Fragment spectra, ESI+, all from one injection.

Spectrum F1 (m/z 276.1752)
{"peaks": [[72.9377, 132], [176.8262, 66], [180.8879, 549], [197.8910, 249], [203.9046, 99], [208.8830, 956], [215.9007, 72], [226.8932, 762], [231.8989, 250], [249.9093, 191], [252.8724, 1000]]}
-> Best ion formula, uncertain: C20H22N+. Much of the strong signal is not assigned to this ion. Retention time: 5.6 min.

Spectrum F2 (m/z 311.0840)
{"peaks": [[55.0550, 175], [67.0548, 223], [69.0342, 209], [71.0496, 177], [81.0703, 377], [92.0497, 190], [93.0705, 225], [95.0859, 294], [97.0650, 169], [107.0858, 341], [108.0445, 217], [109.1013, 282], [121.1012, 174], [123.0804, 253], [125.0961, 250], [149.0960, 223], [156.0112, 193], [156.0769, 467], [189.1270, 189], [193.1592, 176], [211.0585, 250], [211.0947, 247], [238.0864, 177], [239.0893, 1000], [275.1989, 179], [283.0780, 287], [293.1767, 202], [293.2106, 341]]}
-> Small ions: 109.1013 C8H13+, 107.0858 C8H11+, 95.0859 C7H11+, 93.0705 C7H9+, 92.0497 C6H6N+, 81.0703 C6H9+, 69.0342 C4H5O+, 67.0548 C5H7+, 55.0550 C4H7+. Retention time: 5.6 min.

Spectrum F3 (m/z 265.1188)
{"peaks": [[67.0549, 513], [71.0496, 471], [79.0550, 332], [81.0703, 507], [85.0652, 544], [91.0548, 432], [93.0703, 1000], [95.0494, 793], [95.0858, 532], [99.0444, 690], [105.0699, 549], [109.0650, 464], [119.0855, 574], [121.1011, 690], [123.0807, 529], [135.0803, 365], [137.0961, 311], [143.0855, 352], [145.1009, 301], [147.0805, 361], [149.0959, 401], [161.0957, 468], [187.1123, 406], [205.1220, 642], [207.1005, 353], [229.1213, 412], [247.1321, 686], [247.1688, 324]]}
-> Best ion formula, uncertain: C13H17N2O4+. This scan alone may not settle the call. Retention time: 5.6 min.
Candidates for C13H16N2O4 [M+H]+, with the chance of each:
  Phenylacetylglutamine, NC(=O)CCC(NC(=O)Cc1ccccc1)C(=O)O: 0.17
  something else: 0.83
Peaks:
  67.0549 C5H7+
  71.0496 C4H7O+
  79.0550 C6H7+
  81.0703 C6H9+
  85.0652 C5H9O+
  91.0548 C7H7+
  93.0703 C7H9+
  95.0494 C6H7O+
  95.0858 C7H11+
  99.0444 C5H7O2+
  105.0699 C8H9+
  109.0650 C7H9O+
  119.0855 C9H11+
  121.1011 C9H13+
  123.0807 C8H11O+
  135.0803 C9H11O+
  137.0961 C9H13O+
  143.0855 C11H11+
  145.1009 C11H13+
  147.0805 C10H11O+
  149.0959 C10H13O+
  161.0957 C11H13O+
  207.1005 C12H15O3+ (CH2N2O lost)

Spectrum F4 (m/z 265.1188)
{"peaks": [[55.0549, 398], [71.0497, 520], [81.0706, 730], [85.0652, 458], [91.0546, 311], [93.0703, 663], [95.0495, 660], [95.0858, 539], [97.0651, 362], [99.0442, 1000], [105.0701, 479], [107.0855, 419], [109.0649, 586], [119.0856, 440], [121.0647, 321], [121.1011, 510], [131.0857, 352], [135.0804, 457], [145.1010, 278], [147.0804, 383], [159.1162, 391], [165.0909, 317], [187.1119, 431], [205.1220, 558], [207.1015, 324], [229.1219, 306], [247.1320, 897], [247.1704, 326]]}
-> Best ion formula, uncertain: C13H17N2O4+. This scan alone may not settle the call. Retention time: 5.6 min.
Candidates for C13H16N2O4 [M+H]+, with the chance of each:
  Phenylacetylglutamine, NC(=O)CCC(NC(=O)Cc1ccccc1)C(=O)O: 0.17
  something else: 0.83
Peaks:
  55.0549 C4H7+
  71.0497 C4H7O+
  81.0706 C6H9+
  85.0652 C5H9O+
  91.0546 C7H7+
  93.0703 C7H9+
  95.0495 C6H7O+
  95.0858 C7H11+
  97.0651 C6H9O+
  99.0442 C5H7O2+
  105.0701 C8H9+
  107.0855 C8H11+
  109.0649 C7H9O+
  119.0856 C9H11+
  121.0647 C8H9O+
  121.1011 C9H13+
  131.0857 C10H11+
  135.0804 C9H11O+
  145.1010 C11H13+
  147.0804 C10H11O+
  159.1162 C12H15+
  165.0909 C10H13O2+
  207.1015 C12H15O3+ (CH2N2O lost)

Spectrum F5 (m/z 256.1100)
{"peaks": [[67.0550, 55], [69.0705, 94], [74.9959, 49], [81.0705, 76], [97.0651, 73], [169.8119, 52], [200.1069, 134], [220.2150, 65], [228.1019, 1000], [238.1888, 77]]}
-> Small ions: 81.0705 C6H9+, 69.0705 C5H9+, 67.0550 C5H7+. Tentative formulas, best first: C14H14N3O2+ 0.22. Retention time: 5.5 min.

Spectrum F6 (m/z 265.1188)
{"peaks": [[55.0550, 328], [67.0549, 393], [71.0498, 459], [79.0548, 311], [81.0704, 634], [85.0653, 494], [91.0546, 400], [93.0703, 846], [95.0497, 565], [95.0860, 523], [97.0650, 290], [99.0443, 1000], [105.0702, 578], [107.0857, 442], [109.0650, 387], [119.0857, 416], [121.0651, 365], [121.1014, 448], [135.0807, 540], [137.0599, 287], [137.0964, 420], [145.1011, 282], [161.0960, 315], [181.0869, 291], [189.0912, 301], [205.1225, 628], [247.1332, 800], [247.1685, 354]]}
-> Best ion formula, uncertain: C13H17N2O4+. This scan alone may not settle the call. Retention time: 5.6 min.
Candidates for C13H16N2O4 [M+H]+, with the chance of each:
  Phenylacetylglutamine, NC(=O)CCC(NC(=O)Cc1ccccc1)C(=O)O: 0.17
  something else: 0.83
Peaks:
  55.0550 C4H7+
  67.0549 C5H7+
  71.0498 C4H7O+
  79.0548 C6H7+
  81.0704 C6H9+
  85.0653 C5H9O+
  91.0546 C7H7+
  93.0703 C7H9+
  95.0497 C6H7O+
  95.0860 C7H11+
  97.0650 C6H9O+
  99.0443 C5H7O2+
  105.0702 C8H9+
  107.0857 C8H11+
  109.0650 C7H9O+
  119.0857 C9H11+
  121.0651 C8H9O+
  121.1014 C9H13+
  135.0807 C9H11O+
  137.0599 C8H9O2+
  137.0964 C9H13O+
  145.1011 C11H13+
  161.0960 C11H13O+
  181.0869 C10H13O3+ (C3H4N2O lost)
  189.0912 C12H13O2+ (CH4N2O2 lost)

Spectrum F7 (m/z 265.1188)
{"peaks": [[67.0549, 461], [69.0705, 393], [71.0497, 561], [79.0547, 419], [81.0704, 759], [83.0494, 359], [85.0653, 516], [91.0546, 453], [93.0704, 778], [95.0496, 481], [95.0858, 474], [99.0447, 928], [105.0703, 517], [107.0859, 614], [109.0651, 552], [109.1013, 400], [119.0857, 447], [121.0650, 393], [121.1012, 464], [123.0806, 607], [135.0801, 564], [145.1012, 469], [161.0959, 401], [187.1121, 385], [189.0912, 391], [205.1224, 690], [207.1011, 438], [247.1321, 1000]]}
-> Best ion formula, uncertain: C13H17N2O4+. This scan alone may not settle the call. Retention time: 5.6 min.
Candidates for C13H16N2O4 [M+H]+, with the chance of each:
  Phenylacetylglutamine, NC(=O)CCC(NC(=O)Cc1ccccc1)C(=O)O: 0.17
  something else: 0.83
Peaks:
  67.0549 C5H7+
  69.0705 C5H9+
  71.0497 C4H7O+
  79.0547 C6H7+
  81.0704 C6H9+
  83.0494 C5H7O+
  85.0653 C5H9O+
  91.0546 C7H7+
  93.0704 C7H9+
  95.0496 C6H7O+
  95.0858 C7H11+
  99.0447 C5H7O2+
  105.0703 C8H9+
  107.0859 C8H11+
  109.0651 C7H9O+
  109.1013 C8H13+
  119.0857 C9H11+
  121.0650 C8H9O+
  121.1012 C9H13+
  123.0806 C8H11O+
  135.0801 C9H11O+
  145.1012 C11H13+
  161.0959 C11H13O+
  189.0912 C12H13O2+ (CH4N2O2 lost)
  207.1011 C12H15O3+ (CH2N2O lost)

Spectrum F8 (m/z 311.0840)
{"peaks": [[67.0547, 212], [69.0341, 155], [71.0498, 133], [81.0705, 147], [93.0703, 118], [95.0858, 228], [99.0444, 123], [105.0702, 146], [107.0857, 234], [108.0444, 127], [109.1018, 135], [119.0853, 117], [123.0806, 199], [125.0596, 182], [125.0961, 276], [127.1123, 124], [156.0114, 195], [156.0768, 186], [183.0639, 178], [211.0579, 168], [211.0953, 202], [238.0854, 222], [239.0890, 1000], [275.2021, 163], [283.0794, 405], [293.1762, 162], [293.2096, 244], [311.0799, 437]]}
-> Small ions: 119.0853 C9H11+, 109.1018 C8H13+, 107.0857 C8H11+, 105.0702 C8H9+, 95.0858 C7H11+, 93.0703 C7H9+, 81.0705 C6H9+, 71.0498 C4H7O+, 69.0341 C4H5O+, 67.0547 C5H7+. Retention time: 5.6 min.

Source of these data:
Instrument: Q Exactive Plus
Run type: standard
Material: mix of six standards
Study: Swabbing Project Massive Documents data
Tags: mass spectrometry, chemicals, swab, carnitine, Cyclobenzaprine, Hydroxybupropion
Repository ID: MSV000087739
